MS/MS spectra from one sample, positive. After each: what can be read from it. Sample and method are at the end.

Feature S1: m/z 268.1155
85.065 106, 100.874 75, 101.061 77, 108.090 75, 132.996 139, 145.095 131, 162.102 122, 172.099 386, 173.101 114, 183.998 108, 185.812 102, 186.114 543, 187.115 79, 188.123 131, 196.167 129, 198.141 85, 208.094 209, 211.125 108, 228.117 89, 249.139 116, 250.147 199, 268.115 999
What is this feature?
Neutral losses: C2H4O2 to 208.094. Tentative composition C11H19NNaO5+. A better scan would help confirm this. Eluted at 594 s.

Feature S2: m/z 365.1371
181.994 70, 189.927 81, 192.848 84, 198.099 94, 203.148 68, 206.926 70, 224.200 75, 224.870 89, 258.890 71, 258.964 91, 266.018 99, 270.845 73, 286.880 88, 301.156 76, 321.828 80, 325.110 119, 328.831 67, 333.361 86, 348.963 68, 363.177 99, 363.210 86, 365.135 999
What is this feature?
Tentative composition C20H22NaO5+. This ion alone may not settle the call. Eluted at 599 s.

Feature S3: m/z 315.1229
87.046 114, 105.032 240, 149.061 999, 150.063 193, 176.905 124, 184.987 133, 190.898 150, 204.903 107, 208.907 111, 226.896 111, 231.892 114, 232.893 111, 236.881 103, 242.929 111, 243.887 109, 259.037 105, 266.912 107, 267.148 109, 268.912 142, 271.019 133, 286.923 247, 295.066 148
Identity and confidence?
Tentative composition C18H19O5+. This ion alone may not settle the call. Some main peaks are unassigned, so the spectrum may be mixed. Eluted at 600 s.

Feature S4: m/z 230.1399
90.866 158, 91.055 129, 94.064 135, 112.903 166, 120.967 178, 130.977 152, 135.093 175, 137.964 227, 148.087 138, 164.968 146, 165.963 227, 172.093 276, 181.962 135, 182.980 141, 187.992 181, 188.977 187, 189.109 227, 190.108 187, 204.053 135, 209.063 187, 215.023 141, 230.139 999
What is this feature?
Tentative composition C12H16N5+. This spectrum alone may not be enough to confirm it. Some main peaks are unassigned, so the spectrum may be mixed. Eluted at 600 s.

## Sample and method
Species: Homo sapiens
Instrument: maXis (Bruker Daltonics maXis series)
Preparation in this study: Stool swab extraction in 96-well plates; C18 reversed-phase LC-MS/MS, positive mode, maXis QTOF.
Material: human stool
Project: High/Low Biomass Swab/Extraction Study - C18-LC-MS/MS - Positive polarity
